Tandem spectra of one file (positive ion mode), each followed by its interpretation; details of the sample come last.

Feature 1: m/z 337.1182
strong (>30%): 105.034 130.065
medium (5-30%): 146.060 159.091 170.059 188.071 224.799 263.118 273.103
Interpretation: Tentatively O=C(NC(Cc1c[nH]c2ccccc12)C(=O)O)C(=O)c1ccccc1 (C19H16N2O4, [M+H]+). (p = 0.67). Elutes at 4.3 min.
Peak assignments: 273.103 C18H13N2O+ (CH2O2 + H2O lost); 263.118 C17H15N2O+ (C2H2O3 lost); 188.071 C11H10NO2+; 170.059 C11H8NO+; 159.091 C10H11N2+; 146.060 C9H8NO+; 130.065 C9H8N+; 105.034 C7H5O+
Ranked candidates for C19H16N2O4 [M+H]+: O=C(NC(Cc1c[nH]c2ccccc12)C(=O)O)C(=O)c1ccccc1: 67%; something else: 33%

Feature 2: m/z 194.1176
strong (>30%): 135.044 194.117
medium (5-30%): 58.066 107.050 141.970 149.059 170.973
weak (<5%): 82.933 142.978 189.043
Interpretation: Tentatively (4-carboxyphenyl)methyl-trimethylazanium, C[N+](C)(C)Cc1ccc(C(=O)O)cc1 (C11H16NO2, [M]+). (p = 0.55). Elutes at 4.4 min.
Peak assignments: 194.117 C11H16NO2+ (precursor); 149.059 C9H9O2+ (C2H7N lost); 135.044 C8H7O2+ (C3H9N lost); 107.050 C7H7O+ (C4H9NO lost); 58.066 C3H8N+
Ranked candidates for C11H16NO2 [M]+: (4-carboxyphenyl)methyl-trimethylazanium, C[N+](C)(C)Cc1ccc(C(=O)O)cc1: 55%; (3-carboxyphenyl)methyl-trimethylazanium, C[N+](C)(C)Cc1cccc(C(=O)O)c1: 6%; something else: 39%

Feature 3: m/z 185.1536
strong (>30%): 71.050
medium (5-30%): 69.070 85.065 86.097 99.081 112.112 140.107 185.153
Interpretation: A weak lead: FA 11:1, C11H20O2, [M+H]+. (p = 0.53). Elutes at 4.4 min.
Peak assignments: 185.153 C11H21O2+ (precursor); 99.081 C6H11O+ (C5H10O lost); 85.065 C5H9O+; 71.050 C4H7O+; 69.070 C5H9+

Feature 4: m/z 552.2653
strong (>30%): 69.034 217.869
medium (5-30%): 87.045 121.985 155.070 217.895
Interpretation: Likely CC(O)CC(=O)OC(C)CC(=O)OC(C)CC(=O)OC(C)CC(=O)OC(C)CC(=O)OC(C)CC(=O)O (C24H38O13, [M+NH4]+). Likely class: Carboxylic acids and derivatives. (p = 0.75). Elutes at 4.4 min.
Peak assignments: 155.070 C8H11O3+; 87.045 C4H7O2+; 69.034 C4H5O+
Ranked candidates for C24H38O13 [M+NH4]+: CC(O)CC(=O)OC(C)CC(=O)OC(C)CC(=O)OC(C)CC(=O)OC(C)CC(=O)OC(C)CC(=O)O: 75%; something else: 25%

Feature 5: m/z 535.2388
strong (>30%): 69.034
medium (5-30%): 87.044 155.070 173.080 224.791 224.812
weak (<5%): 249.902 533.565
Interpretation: Likely CC(O)CC(=O)OC(C)CC(=O)OC(C)CC(=O)OC(C)CC(=O)OC(C)CC(=O)OC(C)CC(=O)O (C24H38O13, [M+H]+). (p = 0.73). Elutes at 4.4 min.
Peak assignments: 173.080 C8H13O4+; 155.070 C8H11O3+; 87.044 C4H7O2+; 69.034 C4H5O+
Ranked candidates for C24H38O13 [M+H]+: CC(O)CC(=O)OC(C)CC(=O)OC(C)CC(=O)OC(C)CC(=O)OC(C)CC(=O)OC(C)CC(=O)O: 73%; something else: 27%

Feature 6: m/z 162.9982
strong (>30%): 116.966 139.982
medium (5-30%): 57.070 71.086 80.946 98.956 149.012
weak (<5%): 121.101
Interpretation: Reads as inorganic or metal-containing ion. (p = 0.80). Elutes at 4.4 min.

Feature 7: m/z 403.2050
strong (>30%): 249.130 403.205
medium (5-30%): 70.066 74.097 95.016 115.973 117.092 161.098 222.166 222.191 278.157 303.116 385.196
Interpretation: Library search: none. Tentative formulas, best first: C22H31N2O3S+ (score 0.45, explains 56%). Low-mass fragments fit 70.066 C4H8N+. Often a marker: 70.066 (proline immonium); isomers are possible. Elutes at 4.5 min.

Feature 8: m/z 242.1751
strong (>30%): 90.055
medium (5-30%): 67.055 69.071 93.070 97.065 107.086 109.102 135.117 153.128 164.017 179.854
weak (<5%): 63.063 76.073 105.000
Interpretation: A weak lead: FA 10:1 amide of alanine, C13H23NO3, [M+H]+. (p = 0.51). Elutes at 4.5 min.
Peak assignments: 153.128 C10H17O+ (C3H7NO2 lost); 135.117 C10H15+; 109.102 C8H13+; 107.086 C8H11+; 97.065 C6H9O+; 93.070 C7H9+; 90.055 C3H8NO2+; 69.071 C5H9+; 67.055 C5H7+

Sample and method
Organism: Bacillus subtilis
Acquired on: Q Exactive HF
Study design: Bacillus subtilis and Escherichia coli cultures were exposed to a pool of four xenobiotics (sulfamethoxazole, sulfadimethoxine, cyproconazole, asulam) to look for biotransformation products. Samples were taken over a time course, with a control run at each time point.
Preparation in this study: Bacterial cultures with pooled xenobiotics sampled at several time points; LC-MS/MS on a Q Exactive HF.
Method: Q Exactive HF
Treatment: control (no xenobiotics)
Time: time point 6
Study: 20220524 ChemProp2 Xenobiotic Metabolism Experiment 2
MassIVE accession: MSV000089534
